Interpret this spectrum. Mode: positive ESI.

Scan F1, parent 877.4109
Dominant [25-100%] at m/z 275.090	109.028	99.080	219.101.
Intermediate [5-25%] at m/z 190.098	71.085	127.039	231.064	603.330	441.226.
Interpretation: Low-mass fragments fit 127.039 C6H7O3+, 109.028 C6H5O2+, 99.080 C6H11O+, 71.085 C5H11+. Eluted at 7.7 min.

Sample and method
Source: Alternaria
Mass spectrometer: Q Exactive
Preparation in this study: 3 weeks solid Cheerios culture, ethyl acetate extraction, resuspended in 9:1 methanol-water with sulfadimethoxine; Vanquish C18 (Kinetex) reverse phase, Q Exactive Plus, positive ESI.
Sample: method: C18 reverse phase, positive ESI, Q Exactive; time: 3 weeks; material: fungal culture extract; extract: ethyl acetate
Study: Chemical and Genetic Fungal Diversity
Repository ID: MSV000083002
